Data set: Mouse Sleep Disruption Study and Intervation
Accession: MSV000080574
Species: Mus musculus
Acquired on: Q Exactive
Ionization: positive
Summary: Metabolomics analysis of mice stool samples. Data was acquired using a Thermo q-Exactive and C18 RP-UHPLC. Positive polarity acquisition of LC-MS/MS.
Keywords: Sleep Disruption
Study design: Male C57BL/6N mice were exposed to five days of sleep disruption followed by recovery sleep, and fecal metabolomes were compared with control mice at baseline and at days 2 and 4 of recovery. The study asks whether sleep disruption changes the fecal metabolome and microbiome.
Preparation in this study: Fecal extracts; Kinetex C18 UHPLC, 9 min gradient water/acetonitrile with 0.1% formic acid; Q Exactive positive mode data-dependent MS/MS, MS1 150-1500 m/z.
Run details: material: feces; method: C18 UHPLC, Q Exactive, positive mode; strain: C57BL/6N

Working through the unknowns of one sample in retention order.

spec = Spectrum(spectrumId="S1", selectedIonMz=436.3437, charge="1+", rtS=6, peak_mz=np.array([57.071,71.086,149.024,164.973,167.035,177.816,296.186,393.230]), height=np.array([7.3,13.4,100.0,8.4,13.1,7.3,7.4,8.1]), annotation=["C4H9+","C5H11+","C8H5O3+","","C8H7O4+","","C16H26NO4+",""])
Interpretation: Ion C26H46NO4+, likely [M+NH4]+ of C26H42O4; structure open. Estimated probability 0.91.
Structure candidates for C26H42O4 [M+NH4]+, most likely first: Dinonyl phthalate, CCCCCCCCCOC(=O)c1ccccc1C(=O)OCCCCCCCCC (0.11); Octyl decyl phthalate, CCCCCCCCCCOC(=O)c1ccccc1C(=O)OCCCCCCCC (0.05); 1-O-heptyl 2-O-undecyl benzene-1,2-dicarboxylate, CCCCCCCCCCCOC(=O)c1ccccc1C(=O)OCCCCCCC (0.04); bis(2-ethylheptyl) benzene-1,2-dicarboxylate, CCCCCC(CC)COC(=O)c1ccccc1C(=O)OCC(CC)CCCCC (0.03); other (0.77)

spec = Spectrum(spectrumId="S2", selectedIonMz=284.2069, charge="1+", rtS=11, peak_mz=np.array([57.071,71.023,71.086,73.029,73.066,87.044,89.060,123.117,133.086,145.126,152.056,177.112,214.266,239.150]), height=np.array([6.6,5.1,5.5,8.6,4.6,5.5,100.0,5.4,40.3,4.9,6.9,6.8,6.0,37.9]), annotation=["C4H9+","","C5H11+","C3H5O2+","C4H9O+","C4H7O2+","C4H9O2+","C9H15+","C6H13O3+","","C4H10NO5+","","","C10H23O6+"])
Interpretation: Ion C12H30NO6+, likely [M+NH4]+ of C12H26O6; structure open. Class: Organooxygen compounds. Estimated probability 0.89.
Structure candidates for C12H26O6 [M+NH4]+, most likely first: 3,6,9,12,15-Pentaoxaheptadecan-1-ol, CCOCCOCCOCCOCCOCCO (0.32); other (0.68)

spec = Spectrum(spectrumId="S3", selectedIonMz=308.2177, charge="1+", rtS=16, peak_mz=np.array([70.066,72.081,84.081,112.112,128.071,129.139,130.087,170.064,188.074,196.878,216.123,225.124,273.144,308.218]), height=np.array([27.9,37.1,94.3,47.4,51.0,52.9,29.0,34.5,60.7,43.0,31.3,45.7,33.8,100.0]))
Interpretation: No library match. No formula scored well. Fragments with one fitting formula: 129.139 C7H17N2+, 112.112 C7H14N+, 84.081 C5H10N+, 72.081 C4H10N+, 70.066 C4H8N+.

spec = Spectrum(spectrumId="S4", selectedIonMz=259.1288, charge="1+", rtS=16, peak_mz=np.array([70.065,72.081,84.081,86.097,122.925,126.066,129.102,130.087,138.938,147.113,198.100,199.108,200.111,259.129]), height=np.array([7.9,7.7,18.0,7.2,57.8,8.8,10.0,6.5,7.2,8.1,4.6,43.5,5.2,100.0]), annotation=["C4H8N+","C4H10N+","C5H10N+","C5H12N+","","","C6H13N2O+","C6H12NO2+","","C6H15N2O2+","","C9H15N2O3+","","C11H19N2O5+ (precursor)"])
Interpretation: Ion C11H19N2O5+, likely [M+H]+ of C11H18N2O5; structure open. This scan alone may not settle the call. Estimated probability 0.75.

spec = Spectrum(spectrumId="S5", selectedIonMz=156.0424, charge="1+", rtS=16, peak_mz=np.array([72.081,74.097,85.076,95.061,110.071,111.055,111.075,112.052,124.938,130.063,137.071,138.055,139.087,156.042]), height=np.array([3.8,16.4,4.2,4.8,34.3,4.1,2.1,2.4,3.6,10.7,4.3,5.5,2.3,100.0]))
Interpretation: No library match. No formula scored well. Fragments with one fitting formula: 72.081 C4H10N+.

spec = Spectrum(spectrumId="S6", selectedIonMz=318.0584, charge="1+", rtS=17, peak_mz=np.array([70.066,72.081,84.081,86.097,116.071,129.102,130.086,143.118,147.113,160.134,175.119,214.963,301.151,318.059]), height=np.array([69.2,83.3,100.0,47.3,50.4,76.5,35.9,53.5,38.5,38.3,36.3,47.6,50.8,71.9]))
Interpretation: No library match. Candidate ion formulas, none certain: C11H16N3O4S2+, score 0.18. Fragments with one fitting formula: 116.071 C5H10NO2+, 86.097 C5H12N+, 84.081 C5H10N+, 72.081 C4H10N+, 70.066 C4H8N+.

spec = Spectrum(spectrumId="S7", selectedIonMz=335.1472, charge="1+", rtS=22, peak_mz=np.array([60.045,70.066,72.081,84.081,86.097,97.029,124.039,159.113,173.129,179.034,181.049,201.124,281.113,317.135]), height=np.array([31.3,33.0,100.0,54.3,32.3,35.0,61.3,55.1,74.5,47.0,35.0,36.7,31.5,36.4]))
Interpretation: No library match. No formula scored well. Fragments with one fitting formula: 86.097 C5H12N+, 84.081 C5H10N+, 72.081 C4H10N+, 70.066 C4H8N+, 60.045 C2H6NO+.

spec = Spectrum(spectrumId="S8", selectedIonMz=365.1945, charge="1+", rtS=27, peak_mz=np.array([86.097,96.044,126.055,138.055,152.057,164.107,168.066,179.034,200.128,281.149,311.160,312.163,316.103,329.171]), height=np.array([48.8,21.6,20.9,40.7,39.8,52.8,17.7,26.0,52.0,26.1,100.0,18.8,17.0,30.0]), annotation=["C5H12N+","C5H6NO+","C6H8NO2+","C7H8NO2+","","C10H14NO+","C8H10NO3+","C9H7O4+","C10H18NO3+","C14H21N2O4+","C15H23N2O5+","","","C15H25N2O6+"])
Interpretation: Ion C15H29N2O8+, likely [M+H]+ of C15H28N2O8; structure open. Estimated probability 0.73.
